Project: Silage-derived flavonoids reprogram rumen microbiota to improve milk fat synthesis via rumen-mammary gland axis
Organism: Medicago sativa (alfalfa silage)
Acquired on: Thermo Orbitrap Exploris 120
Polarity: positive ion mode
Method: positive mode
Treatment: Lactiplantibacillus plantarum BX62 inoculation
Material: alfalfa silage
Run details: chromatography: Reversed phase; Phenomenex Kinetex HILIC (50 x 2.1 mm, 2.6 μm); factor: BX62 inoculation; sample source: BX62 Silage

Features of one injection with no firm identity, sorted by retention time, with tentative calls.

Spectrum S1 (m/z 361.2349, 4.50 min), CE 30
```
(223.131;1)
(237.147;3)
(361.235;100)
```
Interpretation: Ion formula probably C20H34NaO4+. A better scan would help confirm this.
Candidates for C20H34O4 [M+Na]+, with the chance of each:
- CC(C)CCCOC(=O)C1CCCCC1C(=O)OC1CCCCC1, p=20%
- other, p=80%
Peak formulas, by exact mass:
- 223.131 = C11H20NaO3+
- 237.147 = C12H22NaO3+
- 361.235 = precursor

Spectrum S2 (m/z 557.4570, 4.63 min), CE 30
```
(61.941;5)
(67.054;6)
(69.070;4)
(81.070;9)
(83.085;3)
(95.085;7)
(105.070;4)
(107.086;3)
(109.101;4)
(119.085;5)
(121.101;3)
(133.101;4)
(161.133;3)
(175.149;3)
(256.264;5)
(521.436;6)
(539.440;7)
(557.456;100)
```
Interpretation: Ion formula probably C36H61O4+.
Peak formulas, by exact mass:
- 67.054 = C5H7+
- 69.070 = C5H9+
- 81.070 = C6H9+
- 83.085 = C6H11+
- 95.085 = C7H11+
- 105.070 = C8H9+
- 107.086 = C8H11+
- 109.101 = C8H13+
- 119.085 = C9H11+
- 121.101 = C9H13+
- 133.101 = C10H13+
- 161.133 = C12H17+
- 175.149 = C13H19+
- 521.436 = C36H57O2+ (loss of 2 H2O)
- 557.456 = precursor

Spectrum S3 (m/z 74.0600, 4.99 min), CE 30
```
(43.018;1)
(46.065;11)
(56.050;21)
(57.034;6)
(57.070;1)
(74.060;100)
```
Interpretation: C3H8NO+; most likely C3H7NO as [M+H]+. No structure assigned.
Candidates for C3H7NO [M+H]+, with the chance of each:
- Aminoacetone, CC(=O)CN, p=22%
- Propanamide, CCC(N)=O, p=9%
- 2-aminoprop-2-en-1-ol, C=C(N)CO, p=3%
- other, p=66%
Peak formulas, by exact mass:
- 43.018 = C2H3O+ (loss of CH5N)
- 46.065 = C2H8N+ (loss of CO)
- 56.050 = C3H6N+ (loss of H2O)
- 57.034 = C3H5O+ (loss of NH3)
- 74.060 = precursor

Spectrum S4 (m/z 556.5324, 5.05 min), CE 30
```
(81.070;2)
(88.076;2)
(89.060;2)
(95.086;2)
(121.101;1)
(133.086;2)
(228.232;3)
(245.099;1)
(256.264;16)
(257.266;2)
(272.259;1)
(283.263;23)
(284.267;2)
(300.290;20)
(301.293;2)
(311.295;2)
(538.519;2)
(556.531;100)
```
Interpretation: Small ions: 133.086 C6H13O3+, 121.101 C9H13+, 95.086 C7H11+, 89.060 C4H9O2+, 88.076 C4H10NO+, 81.070 C6H9+. Formula: undetermined. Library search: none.

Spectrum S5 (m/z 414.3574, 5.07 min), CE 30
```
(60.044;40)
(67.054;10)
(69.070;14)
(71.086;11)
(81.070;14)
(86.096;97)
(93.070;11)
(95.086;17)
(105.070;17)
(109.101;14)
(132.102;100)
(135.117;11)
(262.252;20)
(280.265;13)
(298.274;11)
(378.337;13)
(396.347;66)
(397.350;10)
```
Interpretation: Ion formula C24H48NO4+; adduct and structure open. Class: Carboxylic acids and derivatives. A better scan would help confirm this.
Peak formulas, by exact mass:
- 60.044 = C2H6NO+
- 67.054 = C5H7+
- 69.070 = C5H9+
- 71.086 = C5H11+
- 81.070 = C6H9+
- 86.096 = C5H12N+
- 93.070 = C7H9+
- 95.086 = C7H11+
- 105.070 = C8H9+
- 109.101 = C8H13+
- 132.102 = C6H14NO2+
- 135.117 = C10H15+
- 280.265 = C18H34NO+
- 298.274 = C18H36NO2+
- 378.337 = C24H44NO2+ (loss of 2 H2O)
- 396.347 = C24H46NO3+ (loss of H2O)

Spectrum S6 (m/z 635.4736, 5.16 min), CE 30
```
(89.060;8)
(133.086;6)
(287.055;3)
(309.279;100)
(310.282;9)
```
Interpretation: Tentatively CCCCCCCCC=CCCCCCCCC(=O)OCCOCCOCCOCCOCCOCCOCCOCCO or a related isomer (C34H66O10, [M+H]+). Class: Fatty Acyls.
Candidates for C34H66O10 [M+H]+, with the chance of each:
- CCCCCCCCC=CCCCCCCCC(=O)OCCOCCOCCOCCOCCOCCOCCOCCO, p=66%
- other, p=34%
Peak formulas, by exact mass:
- 309.279 = C20H37O2+

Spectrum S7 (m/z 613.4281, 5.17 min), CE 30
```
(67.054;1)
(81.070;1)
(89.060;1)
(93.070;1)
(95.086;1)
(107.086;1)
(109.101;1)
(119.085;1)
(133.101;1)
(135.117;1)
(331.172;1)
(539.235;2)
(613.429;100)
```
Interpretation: Ion formula probably C32H62NaO9+. Another ion of the same compound would help confirm this.
Peak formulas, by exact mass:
- 67.054 = C5H7+
- 81.070 = C6H9+
- 93.070 = C7H9+
- 95.086 = C7H11+
- 107.086 = C8H11+
- 109.101 = C8H13+
- 119.085 = C9H11+
- 133.101 = C10H13+
- 135.117 = C10H15+
- 331.172 = C14H28NaO7+
- 613.429 = precursor

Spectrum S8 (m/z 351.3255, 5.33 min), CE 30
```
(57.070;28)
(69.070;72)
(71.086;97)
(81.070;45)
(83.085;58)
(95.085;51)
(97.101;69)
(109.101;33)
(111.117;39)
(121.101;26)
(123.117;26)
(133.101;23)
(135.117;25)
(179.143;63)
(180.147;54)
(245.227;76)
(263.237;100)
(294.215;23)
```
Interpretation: Ion formula probably C23H43O2+.
Peak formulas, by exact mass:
- 57.070 = C4H9+
- 69.070 = C5H9+
- 71.086 = C5H11+
- 81.070 = C6H9+
- 83.085 = C6H11+
- 95.085 = C7H11+
- 97.101 = C7H13+
- 109.101 = C8H13+
- 111.117 = C8H15+
- 121.101 = C9H13+
- 123.117 = C9H15+
- 133.101 = C10H13+
- 135.117 = C10H15+
- 179.143 = C12H19O+
- 263.237 = C18H31O+ (loss of C5H12O)
